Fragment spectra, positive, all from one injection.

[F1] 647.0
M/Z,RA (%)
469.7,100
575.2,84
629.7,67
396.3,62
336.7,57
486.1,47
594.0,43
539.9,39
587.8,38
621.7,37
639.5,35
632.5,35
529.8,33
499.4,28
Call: Likely inorganic or metal-containing ion. Confidence 0.65. Observed at 105.2 min. Energy setting: 35.

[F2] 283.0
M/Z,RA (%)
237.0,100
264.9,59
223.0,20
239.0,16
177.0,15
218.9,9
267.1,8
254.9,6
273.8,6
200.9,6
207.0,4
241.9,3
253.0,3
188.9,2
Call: Likely inorganic or metal-containing ion. Confidence 0.65. Observed at 106.0 min. Energy setting: 35.

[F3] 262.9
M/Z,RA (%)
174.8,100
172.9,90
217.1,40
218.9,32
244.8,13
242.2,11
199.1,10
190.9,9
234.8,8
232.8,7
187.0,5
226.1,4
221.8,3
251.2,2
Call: Likely inorganic or metal-containing ion. Confidence 0.65. Observed at 106.1 min. Energy setting: 35.

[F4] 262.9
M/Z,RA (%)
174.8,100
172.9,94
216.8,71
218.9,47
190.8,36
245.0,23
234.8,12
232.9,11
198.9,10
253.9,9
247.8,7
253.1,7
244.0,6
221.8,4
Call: Likely inorganic or metal-containing ion. Confidence 0.65. The spectrum may be mixed. Observed at 106.1 min. Energy setting: 35.

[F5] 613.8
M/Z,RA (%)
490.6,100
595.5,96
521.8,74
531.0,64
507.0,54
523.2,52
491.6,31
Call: Likely inorganic or metal-containing ion. Confidence 0.65. Observed at 105.4 min. Energy setting: 35.

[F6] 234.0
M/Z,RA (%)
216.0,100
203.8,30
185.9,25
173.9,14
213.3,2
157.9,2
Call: Likely inorganic or metal-containing ion. Confidence 0.65. Observed at 105.8 min. Energy setting: 35.

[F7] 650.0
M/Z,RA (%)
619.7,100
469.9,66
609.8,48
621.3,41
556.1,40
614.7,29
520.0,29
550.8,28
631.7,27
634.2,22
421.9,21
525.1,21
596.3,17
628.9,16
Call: Likely inorganic or metal-containing ion. Confidence 0.65. Observed at 105.3 min. Energy setting: 35.

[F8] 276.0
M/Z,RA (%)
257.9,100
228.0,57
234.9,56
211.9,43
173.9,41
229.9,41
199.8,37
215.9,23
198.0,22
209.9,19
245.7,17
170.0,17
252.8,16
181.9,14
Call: Likely inorganic or metal-containing ion. Confidence 0.65. Observed at 105.8 min. Energy setting: 35.

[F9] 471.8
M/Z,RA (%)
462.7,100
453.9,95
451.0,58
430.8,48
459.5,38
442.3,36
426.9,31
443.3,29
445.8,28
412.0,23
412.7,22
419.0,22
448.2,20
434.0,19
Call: Likely inorganic or metal-containing ion. Confidence 0.65. The spectrum may be mixed. Observed at 105.9 min. Energy setting: 35.

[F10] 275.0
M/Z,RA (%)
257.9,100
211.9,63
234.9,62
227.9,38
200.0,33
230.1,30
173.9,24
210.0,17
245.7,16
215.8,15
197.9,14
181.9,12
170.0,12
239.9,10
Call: Likely inorganic or metal-containing ion. Confidence 0.65. Observed at 105.3 min. Energy setting: 35.

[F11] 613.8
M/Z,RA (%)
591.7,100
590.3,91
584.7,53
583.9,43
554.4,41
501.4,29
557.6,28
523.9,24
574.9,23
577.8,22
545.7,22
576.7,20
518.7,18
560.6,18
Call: Likely inorganic or metal-containing ion. Confidence 0.65. The spectrum may be mixed. Observed at 105.8 min. Energy setting: 35.

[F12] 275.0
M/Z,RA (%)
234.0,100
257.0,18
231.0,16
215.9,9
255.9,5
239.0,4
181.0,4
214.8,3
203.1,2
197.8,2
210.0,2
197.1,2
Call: Likely inorganic or metal-containing ion. Confidence 0.65. Observed at 105.2 min. Energy setting: 35.

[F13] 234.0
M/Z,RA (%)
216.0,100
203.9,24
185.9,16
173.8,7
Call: Likely inorganic or metal-containing ion. Confidence 0.65. Observed at 105.3 min. Energy setting: 35.

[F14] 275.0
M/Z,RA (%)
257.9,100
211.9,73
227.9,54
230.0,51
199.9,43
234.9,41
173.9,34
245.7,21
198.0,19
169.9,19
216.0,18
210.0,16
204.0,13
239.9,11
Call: Likely inorganic or metal-containing ion. Confidence 0.65. Observed at 105.4 min. Energy setting: 35.

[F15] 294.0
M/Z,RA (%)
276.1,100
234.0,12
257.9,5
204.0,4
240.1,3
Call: Likely inorganic or metal-containing ion. This scan alone may not settle the call. Confidence 0.74. Observed at 105.3 min. Energy setting: 35.

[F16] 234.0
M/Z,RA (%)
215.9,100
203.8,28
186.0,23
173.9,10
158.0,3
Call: Likely inorganic or metal-containing ion. Confidence 0.65. Observed at 105.8 min. Energy setting: 35.

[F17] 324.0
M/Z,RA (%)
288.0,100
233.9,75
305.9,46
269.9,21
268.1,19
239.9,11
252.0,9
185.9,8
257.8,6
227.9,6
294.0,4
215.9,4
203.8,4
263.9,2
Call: Likely inorganic or metal-containing ion. Confidence 0.65. The spectrum may be mixed. Observed at 105.2 min. Energy setting: 35.

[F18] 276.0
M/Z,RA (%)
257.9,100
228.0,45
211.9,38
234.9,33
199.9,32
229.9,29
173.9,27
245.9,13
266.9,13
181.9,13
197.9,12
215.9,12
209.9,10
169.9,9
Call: Likely inorganic or metal-containing ion. Confidence 0.65. Observed at 105.8 min. Energy setting: 35.

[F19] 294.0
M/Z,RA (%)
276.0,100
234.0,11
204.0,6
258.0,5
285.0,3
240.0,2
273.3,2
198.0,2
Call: Likely inorganic or metal-containing ion. Confidence 0.65. Observed at 105.7 min. Energy setting: 35.

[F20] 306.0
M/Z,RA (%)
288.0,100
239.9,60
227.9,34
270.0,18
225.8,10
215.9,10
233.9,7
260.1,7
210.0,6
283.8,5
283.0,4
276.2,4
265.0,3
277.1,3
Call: Likely inorganic or metal-containing ion. Confidence 0.65. Observed at 106.0 min. Energy setting: 35.

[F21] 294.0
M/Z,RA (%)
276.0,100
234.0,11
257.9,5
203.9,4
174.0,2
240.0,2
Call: Likely inorganic or metal-containing ion. Confidence 0.65. Observed at 105.3 min. Energy setting: 35.

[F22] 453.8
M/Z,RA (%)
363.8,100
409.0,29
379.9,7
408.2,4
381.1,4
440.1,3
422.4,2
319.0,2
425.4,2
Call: Likely inorganic or metal-containing ion. This scan alone may not settle the call. Confidence 0.76. Observed at 105.7 min. Energy setting: 35.

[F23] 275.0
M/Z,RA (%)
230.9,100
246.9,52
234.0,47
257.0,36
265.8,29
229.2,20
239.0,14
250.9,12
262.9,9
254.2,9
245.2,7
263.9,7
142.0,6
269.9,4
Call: Likely inorganic or metal-containing ion. Confidence 0.65. Observed at 105.3 min. Energy setting: 35.

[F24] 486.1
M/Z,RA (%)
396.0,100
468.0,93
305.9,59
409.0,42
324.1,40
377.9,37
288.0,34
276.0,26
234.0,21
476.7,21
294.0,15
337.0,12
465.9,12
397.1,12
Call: Likely inorganic or metal-containing ion. Confidence 0.65. Observed at 105.4 min. Energy setting: 35.

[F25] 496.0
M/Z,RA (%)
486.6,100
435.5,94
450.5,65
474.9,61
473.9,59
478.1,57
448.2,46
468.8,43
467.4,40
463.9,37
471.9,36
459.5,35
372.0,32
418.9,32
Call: Likely inorganic or metal-containing ion. Confidence 0.65. Observed at 105.4 min. Energy setting: 35.

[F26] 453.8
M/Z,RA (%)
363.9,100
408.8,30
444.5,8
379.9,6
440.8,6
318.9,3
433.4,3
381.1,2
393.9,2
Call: Likely inorganic or metal-containing ion. Confidence 0.65. Observed at 106.1 min. Energy setting: 35.

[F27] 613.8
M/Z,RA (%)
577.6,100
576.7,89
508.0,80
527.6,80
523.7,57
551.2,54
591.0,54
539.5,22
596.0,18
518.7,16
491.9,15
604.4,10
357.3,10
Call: Likely inorganic or metal-containing ion. Confidence 0.65. The spectrum may be mixed. Observed at 106.1 min. Energy setting: 35.

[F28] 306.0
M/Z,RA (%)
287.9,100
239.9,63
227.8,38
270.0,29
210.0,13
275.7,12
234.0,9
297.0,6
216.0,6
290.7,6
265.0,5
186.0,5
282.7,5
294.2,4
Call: Likely inorganic or metal-containing ion. Confidence 0.65. The spectrum may be mixed. Observed at 105.5 min. Energy setting: 35.

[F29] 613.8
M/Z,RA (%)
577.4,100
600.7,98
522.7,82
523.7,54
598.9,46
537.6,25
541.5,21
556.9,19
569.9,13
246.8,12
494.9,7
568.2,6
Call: Likely inorganic or metal-containing ion. Confidence 0.65. The spectrum may be mixed. Observed at 106.1 min. Energy setting: 35.

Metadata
Listed for the study as a whole: food metagenome, blank sample
Mass spectrometer: LTQ-FT (Thermo Fisher Scientific)
Sample: food: Honey; organism: food metagenome
Dataset: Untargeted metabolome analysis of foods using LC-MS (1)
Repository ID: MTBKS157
